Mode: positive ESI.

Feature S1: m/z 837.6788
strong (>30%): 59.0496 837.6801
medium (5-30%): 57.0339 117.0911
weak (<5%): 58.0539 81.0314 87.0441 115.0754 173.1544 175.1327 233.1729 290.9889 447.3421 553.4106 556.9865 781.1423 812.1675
Small ions: 117.0911 C6H13O2+, 59.0496 C3H7O+, 57.0339 C3H5O+. Retention 3.6 min.

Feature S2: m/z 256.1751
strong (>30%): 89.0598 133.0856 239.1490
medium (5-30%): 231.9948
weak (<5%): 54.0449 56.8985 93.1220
Likely pentaethylene glycol, OCCOCCOCCOCCOCCO or a close isomer (C10H22O6, [M+NH4]+). Class: Organooxygen compounds. Retention 3.4 min.
Peak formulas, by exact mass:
- 239.1490: C10H23O6+ (loss of NH3)
- 133.0856: C6H13O3+ (loss of C4H13NO3)
- 89.0598: C4H9O2+ (loss of C6H17NO4)
Candidates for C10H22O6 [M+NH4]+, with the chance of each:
- pentaethylene glycol, OCCOCCOCCOCCOCCO 0.45
- something else 0.55

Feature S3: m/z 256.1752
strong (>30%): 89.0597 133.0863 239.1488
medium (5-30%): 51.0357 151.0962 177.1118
Likely pentaethylene glycol, OCCOCCOCCOCCOCCO or a close isomer (C10H22O6, [M+NH4]+). Class: Organooxygen compounds. Retention 3.9 min.
Peak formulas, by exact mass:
- 239.1488: C10H23O6+ (loss of NH3)
- 177.1118: C8H17O4+ (loss of C2H9NO2)
- 151.0962: C6H15O4+ (loss of C4H11NO2)
- 133.0863: C6H13O3+ (loss of C4H13NO3)
- 89.0597: C4H9O2+ (loss of C6H17NO4)
Candidates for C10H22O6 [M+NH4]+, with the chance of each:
- pentaethylene glycol, OCCOCCOCCOCCOCCO 0.46
- something else 0.54

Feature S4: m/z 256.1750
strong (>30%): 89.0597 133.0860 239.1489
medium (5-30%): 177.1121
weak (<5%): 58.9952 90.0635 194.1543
Likely pentaethylene glycol, OCCOCCOCCOCCOCCO or a close isomer (C10H22O6, [M+NH4]+). Class: Organooxygen compounds. Retention 5.6 min.
Peak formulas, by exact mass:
- 239.1489: C10H23O6+ (loss of NH3)
- 177.1121: C8H17O4+ (loss of C2H9NO2)
- 133.0860: C6H13O3+ (loss of C4H13NO3)
- 89.0597: C4H9O2+ (loss of C6H17NO4)
Candidates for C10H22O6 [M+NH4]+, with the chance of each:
- pentaethylene glycol, OCCOCCOCCOCCOCCO 0.45
- something else 0.55

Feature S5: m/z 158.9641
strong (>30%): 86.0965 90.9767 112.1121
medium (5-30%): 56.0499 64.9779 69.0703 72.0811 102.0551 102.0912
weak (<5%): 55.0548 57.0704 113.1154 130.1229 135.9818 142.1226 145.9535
No confident match or formula. Retention 4.1 min.

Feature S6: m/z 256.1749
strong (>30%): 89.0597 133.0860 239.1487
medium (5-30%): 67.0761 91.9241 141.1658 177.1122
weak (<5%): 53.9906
Likely pentaethylene glycol, OCCOCCOCCOCCOCCO or a close isomer (C10H22O6, [M+NH4]+). Class: Organooxygen compounds. Retention 4.5 min.
Peak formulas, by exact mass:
- 239.1487: C10H23O6+ (loss of NH3)
- 177.1122: C8H17O4+ (loss of C2H9NO2)
- 133.0860: C6H13O3+ (loss of C4H13NO3)
- 89.0597: C4H9O2+ (loss of C6H17NO4)
Candidates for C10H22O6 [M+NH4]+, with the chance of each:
- pentaethylene glycol, OCCOCCOCCOCCOCCO 0.45
- something else 0.55

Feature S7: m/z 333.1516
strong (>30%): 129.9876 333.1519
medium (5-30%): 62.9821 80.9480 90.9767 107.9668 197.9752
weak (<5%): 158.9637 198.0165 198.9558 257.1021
Ion formula probably C18H22NO5+. What was isolated is the M+1 isotope of that ion. Retention 5.7 min.

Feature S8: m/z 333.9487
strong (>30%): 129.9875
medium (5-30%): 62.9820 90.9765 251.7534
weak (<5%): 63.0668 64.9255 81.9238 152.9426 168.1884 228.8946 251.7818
Likely inorganic or metal-containing ion. Retention 3.4 min.

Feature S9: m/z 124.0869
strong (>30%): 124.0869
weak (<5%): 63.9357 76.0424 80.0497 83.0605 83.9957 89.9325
The ion is C6H10N3+. Retention 4.1 min.

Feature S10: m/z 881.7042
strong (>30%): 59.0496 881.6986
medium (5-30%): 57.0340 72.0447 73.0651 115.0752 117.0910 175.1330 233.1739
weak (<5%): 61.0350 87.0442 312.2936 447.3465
Small ions: 117.0910 C6H13O2+, 73.0651 C4H9O+, 72.0447 C3H6NO+, 59.0496 C3H7O+, 57.0340 C3H5O+. Retention 3.5 min.

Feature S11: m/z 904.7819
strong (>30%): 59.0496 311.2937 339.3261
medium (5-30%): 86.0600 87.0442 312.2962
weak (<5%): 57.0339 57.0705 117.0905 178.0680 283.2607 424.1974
Small ions: 87.0442 C4H7O2+, 86.0600 C4H8NO+, 59.0496 C3H7O+. Retention 4.9 min.

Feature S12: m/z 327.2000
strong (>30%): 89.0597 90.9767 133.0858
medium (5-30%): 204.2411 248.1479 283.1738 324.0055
Likely heptaethylene glycol, OCCOCCOCCOCCOCCOCCOCCO or a close isomer (C14H30O8, [M+H]+). Class: Organooxygen compounds. Retention 5.3 min.
Peak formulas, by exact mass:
- 283.1738: C12H27O7+ (loss of C2H4O)
- 133.0858: C6H13O3+ (loss of C8H18O5)
- 89.0597: C4H9O2+
Candidates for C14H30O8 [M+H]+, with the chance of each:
- heptaethylene glycol, OCCOCCOCCOCCOCCOCCOCCO 0.43
- something else 0.57

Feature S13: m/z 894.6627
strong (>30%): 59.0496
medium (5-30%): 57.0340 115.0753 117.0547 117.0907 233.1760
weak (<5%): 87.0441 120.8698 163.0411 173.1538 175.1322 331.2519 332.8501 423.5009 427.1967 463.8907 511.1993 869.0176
Small ions: 117.0547 C5H9O3+, 115.0753 C6H11O2+, 59.0496 C3H7O+, 57.0340 C3H5O+. Retention 3.1 min.

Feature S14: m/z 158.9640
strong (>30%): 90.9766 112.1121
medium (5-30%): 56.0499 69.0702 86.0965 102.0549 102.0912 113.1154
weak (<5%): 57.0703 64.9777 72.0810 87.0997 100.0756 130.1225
Unknown. Retention 4.8 min.

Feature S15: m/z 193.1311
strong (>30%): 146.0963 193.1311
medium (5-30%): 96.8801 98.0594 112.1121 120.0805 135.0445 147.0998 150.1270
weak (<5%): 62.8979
The ion is C9H18N2NaO+. This ion alone may not settle the call. Retention 5.8 min.

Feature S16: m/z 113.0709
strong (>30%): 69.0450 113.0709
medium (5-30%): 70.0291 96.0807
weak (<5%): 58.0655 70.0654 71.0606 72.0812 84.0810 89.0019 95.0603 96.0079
Ion C5H9N2O+, likely [M+H]+ of C5H8N2O; structure open. Retention 5.8 min.
Peak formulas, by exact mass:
- 113.0709: C5H9N2O+ (precursor)
- 70.0291: C3H4NO+ (loss of C2H5N)
- 69.0450: C3H5N2+ (loss of C2H4O)
- 58.0655: C3H8N+ (loss of C2HNO)
Candidates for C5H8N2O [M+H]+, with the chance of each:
- OCCn1ccnc1 0.28
- something else 0.72

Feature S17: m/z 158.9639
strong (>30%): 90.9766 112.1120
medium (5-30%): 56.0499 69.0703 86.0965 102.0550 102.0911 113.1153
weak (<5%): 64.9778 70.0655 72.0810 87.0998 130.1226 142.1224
Unknown. Retention 5.3 min.

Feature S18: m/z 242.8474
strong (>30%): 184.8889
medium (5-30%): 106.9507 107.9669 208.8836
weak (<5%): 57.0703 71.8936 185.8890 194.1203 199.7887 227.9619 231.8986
Likely inorganic or metal-containing ion. Retention 5.8 min.

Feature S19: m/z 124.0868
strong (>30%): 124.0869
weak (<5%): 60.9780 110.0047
The ion is C6H10N3+. This scan alone may not settle the call. Retention 3.5 min.

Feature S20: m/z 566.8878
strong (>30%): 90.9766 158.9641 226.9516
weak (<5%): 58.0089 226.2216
Likely inorganic or metal-containing ion. Retention 4.3 min.

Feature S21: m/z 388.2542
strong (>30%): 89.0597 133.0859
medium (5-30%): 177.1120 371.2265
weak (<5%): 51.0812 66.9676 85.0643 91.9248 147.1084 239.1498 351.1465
Likely Octaethylene glycol, OCCOCCOCCOCCOCCOCCOCCOCCO (C16H34O9, [M+NH4]+). Class: Organooxygen compounds. Retention 4.1 min.
Peak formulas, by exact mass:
- 371.2265: C16H35O9+ (loss of NH3)
- 177.1120: C8H17O4+
- 133.0859: C6H13O3+
- 89.0597: C4H9O2+
Candidates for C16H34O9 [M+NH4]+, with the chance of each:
- Octaethylene glycol, OCCOCCOCCOCCOCCOCCOCCOCCO 0.90
- something else 0.10

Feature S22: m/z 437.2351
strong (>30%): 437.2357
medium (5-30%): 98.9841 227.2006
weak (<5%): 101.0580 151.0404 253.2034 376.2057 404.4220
Likely Nonaethylene glycol, OCCOCCOCCOCCOCCOCCOCCOCCOCCO (C18H38O10, [M+Na]+). Class: Organooxygen compounds. This ion alone may not settle the call. Retention 3.8 min.
Peak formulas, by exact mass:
- 437.2357: C18H38NaO10+ (precursor)
- 227.2006: C14H27O2+

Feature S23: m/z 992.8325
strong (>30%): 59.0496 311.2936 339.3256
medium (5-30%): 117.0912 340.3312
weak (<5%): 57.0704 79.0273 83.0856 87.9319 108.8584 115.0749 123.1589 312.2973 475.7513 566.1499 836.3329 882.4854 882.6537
Small ions: 117.0912 C6H13O2+, 59.0496 C3H7O+. Retention 4.4 min.

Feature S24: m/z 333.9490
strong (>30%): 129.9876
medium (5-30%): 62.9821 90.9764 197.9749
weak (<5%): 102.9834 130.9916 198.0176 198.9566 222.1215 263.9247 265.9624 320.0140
Likely inorganic or metal-containing ion. Retention 5.2 min.

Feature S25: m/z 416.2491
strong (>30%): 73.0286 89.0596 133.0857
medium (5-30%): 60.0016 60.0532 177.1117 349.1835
Ion C17H38NO10+, likely [M+NH4]+ of C17H34O10; structure open. Class: Carboxylic acids and derivatives. Retention 5.3 min.
Peak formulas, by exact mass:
- 177.1117: C8H17O4+
- 133.0857: C6H13O3+
- 89.0596: C4H9O2+
- 73.0286: C3H5O2+
Candidates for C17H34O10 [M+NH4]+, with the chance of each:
- O=COCCOCCOCCOCCOCCOCCOCCOCCO (in silico) 0.21
- something else 0.79

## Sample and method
Acquired on: Q Exactive
Study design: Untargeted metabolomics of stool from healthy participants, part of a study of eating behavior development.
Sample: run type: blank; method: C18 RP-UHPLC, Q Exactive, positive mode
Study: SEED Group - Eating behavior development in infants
Keywords: Metabolomics
Accession: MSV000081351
